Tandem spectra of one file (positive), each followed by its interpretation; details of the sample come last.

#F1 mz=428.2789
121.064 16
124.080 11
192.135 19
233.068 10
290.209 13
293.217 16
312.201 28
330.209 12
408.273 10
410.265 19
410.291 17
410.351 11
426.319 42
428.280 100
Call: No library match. Formula: undetermined. Mass differences fit HF to 408.273. RT = 375 s

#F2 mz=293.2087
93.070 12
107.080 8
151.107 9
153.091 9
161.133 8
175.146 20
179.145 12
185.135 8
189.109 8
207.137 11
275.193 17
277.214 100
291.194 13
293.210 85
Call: The ion is C18H29O3+. This scan alone may not settle the call. RT = 379 s

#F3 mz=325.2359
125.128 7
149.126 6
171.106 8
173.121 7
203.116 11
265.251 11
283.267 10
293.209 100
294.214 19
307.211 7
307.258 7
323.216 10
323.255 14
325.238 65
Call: Tentatively the lipid MG 14:0 (C17H34O4, [M+Na]+). Another ion of the same compound would help confirm this. RT = 391 s

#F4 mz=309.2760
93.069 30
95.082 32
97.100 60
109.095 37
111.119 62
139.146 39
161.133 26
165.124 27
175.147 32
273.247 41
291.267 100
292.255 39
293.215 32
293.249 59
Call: Best ion formula, uncertain: C20H37O2+. Some main peaks are unassigned, so the spectrum may be mixed. RT = 397 s

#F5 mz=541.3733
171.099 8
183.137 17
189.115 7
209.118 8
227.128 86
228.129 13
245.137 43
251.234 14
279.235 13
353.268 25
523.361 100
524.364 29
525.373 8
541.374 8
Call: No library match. Formula: undetermined. Mass differences fit H2O to 523.361. RT = 406 s

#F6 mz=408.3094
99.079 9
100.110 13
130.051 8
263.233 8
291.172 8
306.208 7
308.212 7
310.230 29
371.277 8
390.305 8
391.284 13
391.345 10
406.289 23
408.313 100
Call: Best ion formula, uncertain: C24H42NO4+. RT = 414 s

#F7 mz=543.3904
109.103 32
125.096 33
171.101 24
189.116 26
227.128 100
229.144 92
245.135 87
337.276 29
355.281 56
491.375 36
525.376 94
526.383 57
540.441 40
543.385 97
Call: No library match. Ranked ion formulas (unconfirmed): C31H51N4O4+ (80% of fragment height). RT = 423 s

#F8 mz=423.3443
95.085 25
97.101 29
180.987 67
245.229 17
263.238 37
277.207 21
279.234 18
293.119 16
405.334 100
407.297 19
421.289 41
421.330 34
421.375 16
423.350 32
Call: Best ion formula, uncertain: C26H47O4+. This scan alone may not settle the call. RT = 427 s

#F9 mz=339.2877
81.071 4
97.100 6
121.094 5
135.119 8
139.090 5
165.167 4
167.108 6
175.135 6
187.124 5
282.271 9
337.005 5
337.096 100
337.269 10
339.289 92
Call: Best ion formula, uncertain: C21H39O3+. This scan alone may not settle the call. RT = 436 s

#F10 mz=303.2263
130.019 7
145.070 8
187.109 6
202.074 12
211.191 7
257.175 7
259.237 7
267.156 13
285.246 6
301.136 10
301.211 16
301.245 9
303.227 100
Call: The ion is C18H32NaO2+. Another ion of the same compound would help confirm this. RT = 452 s

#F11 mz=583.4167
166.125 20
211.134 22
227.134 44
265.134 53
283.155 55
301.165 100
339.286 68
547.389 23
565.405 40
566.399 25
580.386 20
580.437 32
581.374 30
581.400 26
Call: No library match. Formula: undetermined. Mass differences fit H2O to 565.405. RT = 455 s

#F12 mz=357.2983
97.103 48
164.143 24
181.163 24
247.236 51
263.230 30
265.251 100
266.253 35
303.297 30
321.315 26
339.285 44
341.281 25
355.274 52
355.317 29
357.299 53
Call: Best ion formula, uncertain: C21H41O4+. Some main peaks are unassigned, so the spectrum may be mixed. RT = 456 s

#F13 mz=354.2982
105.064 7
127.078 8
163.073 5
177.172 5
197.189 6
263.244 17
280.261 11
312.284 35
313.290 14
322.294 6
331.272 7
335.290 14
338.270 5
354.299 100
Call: Best ion formula, uncertain: C21H40NO3+. Another ion of the same compound would help confirm this. RT = 460 s

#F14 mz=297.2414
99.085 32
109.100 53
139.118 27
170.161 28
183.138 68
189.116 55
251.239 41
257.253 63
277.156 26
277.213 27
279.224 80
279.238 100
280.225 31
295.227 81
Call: Best ion formula, uncertain: C18H33O3+. Some main peaks are unassigned, so the spectrum may be mixed. RT = 466 s

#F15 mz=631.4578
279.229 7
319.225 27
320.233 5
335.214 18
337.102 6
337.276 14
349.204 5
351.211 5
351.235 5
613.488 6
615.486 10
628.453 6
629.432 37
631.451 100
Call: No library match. Formula: undetermined. RT = 467 s

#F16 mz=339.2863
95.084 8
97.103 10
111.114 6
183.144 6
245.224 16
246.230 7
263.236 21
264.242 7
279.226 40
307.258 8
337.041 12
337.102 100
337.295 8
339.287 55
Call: Best ion formula, uncertain: C21H39O3+. This scan alone may not settle the call. Some main peaks are unassigned, so the spectrum may be mixed. RT = 468 s

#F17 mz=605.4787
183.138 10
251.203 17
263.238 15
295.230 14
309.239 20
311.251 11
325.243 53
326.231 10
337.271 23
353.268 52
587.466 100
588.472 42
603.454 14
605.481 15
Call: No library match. Formula: undetermined. Mass differences fit H2O to 587.466. RT = 493 s

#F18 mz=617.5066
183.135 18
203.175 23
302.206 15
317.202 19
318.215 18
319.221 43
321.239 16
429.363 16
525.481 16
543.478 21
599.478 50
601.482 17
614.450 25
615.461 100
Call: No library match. Formula: undetermined. RT = 501 s

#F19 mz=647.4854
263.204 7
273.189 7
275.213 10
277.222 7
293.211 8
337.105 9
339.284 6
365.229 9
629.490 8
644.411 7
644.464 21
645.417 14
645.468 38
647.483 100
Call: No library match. Formula: undetermined. RT = 506 s

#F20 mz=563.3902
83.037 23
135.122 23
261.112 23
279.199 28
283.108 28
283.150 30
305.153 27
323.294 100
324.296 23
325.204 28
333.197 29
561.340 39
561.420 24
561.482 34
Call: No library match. Formula: undetermined. RT = 509 s

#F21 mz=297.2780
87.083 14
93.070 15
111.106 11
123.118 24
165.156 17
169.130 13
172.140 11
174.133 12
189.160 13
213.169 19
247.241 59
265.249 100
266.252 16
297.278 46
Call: Best ion formula, uncertain: C19H37O2+. Some main peaks are unassigned, so the spectrum may be mixed. RT = 515 s

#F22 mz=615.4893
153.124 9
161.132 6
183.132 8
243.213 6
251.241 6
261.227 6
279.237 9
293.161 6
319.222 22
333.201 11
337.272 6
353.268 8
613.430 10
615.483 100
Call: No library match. Formula: undetermined. RT = 517 s

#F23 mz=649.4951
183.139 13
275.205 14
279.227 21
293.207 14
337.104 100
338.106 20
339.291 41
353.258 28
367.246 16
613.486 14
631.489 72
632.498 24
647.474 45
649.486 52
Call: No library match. Formula: undetermined. Mass differences fit H2O to 631.489. RT = 518 s

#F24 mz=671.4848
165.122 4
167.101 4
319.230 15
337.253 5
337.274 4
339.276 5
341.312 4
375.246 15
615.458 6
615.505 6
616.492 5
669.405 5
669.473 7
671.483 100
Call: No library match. Formula: undetermined. RT = 524 s

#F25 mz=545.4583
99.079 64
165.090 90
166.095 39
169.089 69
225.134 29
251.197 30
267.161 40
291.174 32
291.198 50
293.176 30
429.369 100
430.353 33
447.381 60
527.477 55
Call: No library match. Formula: undetermined. RT = 530 s

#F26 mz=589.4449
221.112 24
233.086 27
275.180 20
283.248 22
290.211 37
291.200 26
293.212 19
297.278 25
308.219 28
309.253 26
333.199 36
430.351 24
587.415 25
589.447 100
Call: Best ion formula, uncertain: C36H61O6+. The call may need more than this one scan. Some main peaks are unassigned, so the spectrum may be mixed. RT = 541 s

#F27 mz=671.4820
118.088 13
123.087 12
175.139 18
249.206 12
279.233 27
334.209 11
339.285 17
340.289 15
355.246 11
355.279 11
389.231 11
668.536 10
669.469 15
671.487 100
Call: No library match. Formula: undetermined. RT = 544 s

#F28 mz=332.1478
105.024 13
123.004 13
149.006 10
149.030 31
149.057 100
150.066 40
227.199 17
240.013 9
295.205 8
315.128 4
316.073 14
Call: The ion is C18H22NO5+. This scan alone may not settle the call. Some main peaks are unassigned, so the spectrum may be mixed. RT = 592 s

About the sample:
Organism or sample type: Homo sapiens
MS platform: maXis
Preparation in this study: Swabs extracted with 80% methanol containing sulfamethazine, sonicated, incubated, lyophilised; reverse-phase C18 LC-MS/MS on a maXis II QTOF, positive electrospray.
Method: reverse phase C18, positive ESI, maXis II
Extract: 80% methanol
Treatment: decomposition of donor body outdoors
Clinical group: deceased
Material: skin swab
Dataset: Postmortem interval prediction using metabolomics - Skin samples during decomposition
